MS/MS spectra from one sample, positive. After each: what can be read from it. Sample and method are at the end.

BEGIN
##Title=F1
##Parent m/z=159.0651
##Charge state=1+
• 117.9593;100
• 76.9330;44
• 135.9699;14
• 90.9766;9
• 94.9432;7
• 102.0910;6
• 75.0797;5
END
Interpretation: Likely inorganic or metal-containing ion. (p = 0.80). RT = 382 s

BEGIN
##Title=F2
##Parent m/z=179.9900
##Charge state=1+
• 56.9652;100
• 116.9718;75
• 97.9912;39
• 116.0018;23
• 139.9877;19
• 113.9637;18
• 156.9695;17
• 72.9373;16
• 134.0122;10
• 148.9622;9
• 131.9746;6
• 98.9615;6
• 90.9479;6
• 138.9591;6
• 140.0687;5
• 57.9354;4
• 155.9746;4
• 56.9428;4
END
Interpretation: Likely inorganic or metal-containing ion. (p = 0.80). RT = 400 s

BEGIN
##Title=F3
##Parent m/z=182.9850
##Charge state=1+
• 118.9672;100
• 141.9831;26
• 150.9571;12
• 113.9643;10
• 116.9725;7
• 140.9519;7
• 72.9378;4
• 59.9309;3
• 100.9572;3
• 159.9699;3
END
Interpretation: Likely inorganic or metal-containing ion. (p = 0.80). RT = 361 s

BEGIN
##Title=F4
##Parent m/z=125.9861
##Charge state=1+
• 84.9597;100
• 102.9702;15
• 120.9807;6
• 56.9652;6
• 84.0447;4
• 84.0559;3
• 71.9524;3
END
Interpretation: Probably not a sample metabolite as such: calcium adduct ion, CaC3H4NO2+. (p = 0.65). RT = 369 s

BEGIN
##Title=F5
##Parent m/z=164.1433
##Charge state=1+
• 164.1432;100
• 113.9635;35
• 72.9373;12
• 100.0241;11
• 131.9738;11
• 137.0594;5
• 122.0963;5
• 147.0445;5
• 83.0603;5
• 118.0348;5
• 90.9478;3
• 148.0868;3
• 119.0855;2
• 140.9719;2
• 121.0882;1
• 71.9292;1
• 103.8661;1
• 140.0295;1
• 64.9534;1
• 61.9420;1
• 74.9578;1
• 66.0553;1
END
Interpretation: Likely inorganic or metal-containing ion. A better scan would help confirm this. (p = 0.78). RT = 364 s

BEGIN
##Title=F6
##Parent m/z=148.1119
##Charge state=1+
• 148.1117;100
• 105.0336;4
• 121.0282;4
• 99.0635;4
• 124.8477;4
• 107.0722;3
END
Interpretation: Best ion formula, uncertain: C10H14N+. RT = 382 s

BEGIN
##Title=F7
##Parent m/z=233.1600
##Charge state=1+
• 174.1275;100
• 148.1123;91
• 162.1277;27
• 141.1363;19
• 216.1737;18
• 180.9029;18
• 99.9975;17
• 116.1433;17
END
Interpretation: Unknown. RT = 381 s

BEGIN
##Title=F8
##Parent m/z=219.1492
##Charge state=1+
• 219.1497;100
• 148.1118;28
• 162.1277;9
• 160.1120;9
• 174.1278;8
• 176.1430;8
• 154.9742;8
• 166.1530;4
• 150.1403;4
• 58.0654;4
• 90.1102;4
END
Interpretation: Peaks explained: 162.1277 C11H16N+, 160.1120 C11H14N+, 148.1118 C10H14N+. C13H19N2O+; most likely C13H18N2O as [M+H]+. No structure assigned. (p = 0.82). RT = 386 s

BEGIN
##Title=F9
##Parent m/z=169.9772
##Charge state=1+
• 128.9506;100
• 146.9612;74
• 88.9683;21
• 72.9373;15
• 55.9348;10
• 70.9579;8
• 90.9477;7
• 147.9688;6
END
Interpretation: Likely inorganic or metal-containing ion. (p = 0.80). RT = 377 s

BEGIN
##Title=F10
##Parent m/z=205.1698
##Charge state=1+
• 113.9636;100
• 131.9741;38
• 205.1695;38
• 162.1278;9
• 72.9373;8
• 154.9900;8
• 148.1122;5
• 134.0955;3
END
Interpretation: Best ion formula, uncertain: C13H21N2+. This spectrum alone may not be enough to confirm it. Much of the strong signal is not assigned to this ion. RT = 388 s

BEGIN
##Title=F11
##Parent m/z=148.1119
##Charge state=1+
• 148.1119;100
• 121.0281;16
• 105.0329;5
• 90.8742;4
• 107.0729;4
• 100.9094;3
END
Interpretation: C10H14N+; most likely C10H13N as [M+H]+. No structure assigned. RT = 361 s

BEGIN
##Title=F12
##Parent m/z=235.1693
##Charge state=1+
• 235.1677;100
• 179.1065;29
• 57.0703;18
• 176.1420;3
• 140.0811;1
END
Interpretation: Fragment formulas: 179.1065 C11H15O2+, 57.0703 C4H9+. C15H23O2+; most likely C15H22O2 as [M+H]+. No structure assigned. (p = 0.82). RT = 379 s.
Structure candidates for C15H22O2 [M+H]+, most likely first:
  26% 3,5-Ditert-butyl-4-hydroxybenzaldehyde, CC(C)(C)c1cc(C=O)cc(C(C)(C)C)c1O
  8% butan-2-yl 4-tert-butylbenzoate, CCC(C)OC(=O)c1ccc(C(C)(C)C)cc1
  7% 3,5-Di-tert-butylsalicylaldehyde, CC(C)(C)c1cc(C=O)c(O)c(C(C)(C)C)c1
  5% 2-methylpropyl 4-butylbenzoate, CCCCc1ccc(C(=O)OCC(C)C)cc1
  54% something else

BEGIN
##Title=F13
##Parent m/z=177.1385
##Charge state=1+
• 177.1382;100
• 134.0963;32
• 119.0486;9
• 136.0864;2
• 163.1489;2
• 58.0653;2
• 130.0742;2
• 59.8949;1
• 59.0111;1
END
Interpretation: Fragments: 134.0963 C9H12N+, 58.0653 C3H8N+. C11H17N2+; most likely C11H16N2 as [M+H]+. No structure assigned. (p = 0.71). RT = 378 s.
Structure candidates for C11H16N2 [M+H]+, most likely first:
  15% 1-methyl-3-phenylpiperazine, CN1CCNC(c2ccccc2)C1
  10% 1-(3-Methylphenyl)piperazine, Cc1cccc(N2CCNCC2)c1
  3% 1-(4-methylphenyl)piperazine, Cc1ccc(N2CCNCC2)cc1
  72% something else

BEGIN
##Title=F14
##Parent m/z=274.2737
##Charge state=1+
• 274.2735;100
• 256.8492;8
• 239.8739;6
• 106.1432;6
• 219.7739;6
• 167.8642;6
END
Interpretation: Best ion formula, uncertain: C16H36NO2+. RT = 373 s

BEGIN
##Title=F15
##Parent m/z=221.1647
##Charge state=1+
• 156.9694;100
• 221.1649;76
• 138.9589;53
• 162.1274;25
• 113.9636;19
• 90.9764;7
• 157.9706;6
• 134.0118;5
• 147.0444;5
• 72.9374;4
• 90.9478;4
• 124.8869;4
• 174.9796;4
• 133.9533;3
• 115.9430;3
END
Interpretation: Likely inorganic or metal-containing ion. (p = 0.80). RT = 363 s

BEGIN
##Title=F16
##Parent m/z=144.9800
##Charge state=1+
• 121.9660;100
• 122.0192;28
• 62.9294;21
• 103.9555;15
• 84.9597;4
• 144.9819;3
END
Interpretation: Likely inorganic or metal-containing ion. (p = 0.80). RT = 381 s

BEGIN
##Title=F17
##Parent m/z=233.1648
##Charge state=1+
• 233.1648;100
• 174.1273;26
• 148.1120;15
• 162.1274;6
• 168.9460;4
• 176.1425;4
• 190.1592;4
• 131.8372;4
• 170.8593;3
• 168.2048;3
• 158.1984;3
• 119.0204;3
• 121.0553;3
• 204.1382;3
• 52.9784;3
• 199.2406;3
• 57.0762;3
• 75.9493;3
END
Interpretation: C14H21N2O+; most likely C14H20N2O as [M+H]+. No structure assigned. A better scan would help confirm this. (p = 0.80). RT = 391 s

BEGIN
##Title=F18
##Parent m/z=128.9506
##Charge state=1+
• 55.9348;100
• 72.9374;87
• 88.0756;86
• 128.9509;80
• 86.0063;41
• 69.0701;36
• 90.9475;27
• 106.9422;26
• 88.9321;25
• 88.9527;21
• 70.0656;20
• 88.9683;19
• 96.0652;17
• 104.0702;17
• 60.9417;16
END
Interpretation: Probably not a sample metabolite as such: iron adduct ion, FeC2H3NO2+. (p = 0.97). RT = 403 s

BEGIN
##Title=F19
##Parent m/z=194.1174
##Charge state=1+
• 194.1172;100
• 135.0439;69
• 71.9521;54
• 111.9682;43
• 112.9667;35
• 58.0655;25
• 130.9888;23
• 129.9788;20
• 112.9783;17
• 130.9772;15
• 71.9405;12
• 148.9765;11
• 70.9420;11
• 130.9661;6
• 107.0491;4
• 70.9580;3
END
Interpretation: Fragment formulas: 135.0439 C8H7O2+, 107.0491 C7H7O+, 58.0655 C3H8N+. C11H16NO2+; most likely C11H16NO2 as [M]+. No structure assigned. Much of the strong signal is not assigned to this ion. RT = 365 s

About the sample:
Mass spectrometer: Q Exactive
Run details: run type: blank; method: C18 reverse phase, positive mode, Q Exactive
Study: CMI - SEED - Cecum Metabolomics
Keywords: rat, cecum, SEED, CMI
Repository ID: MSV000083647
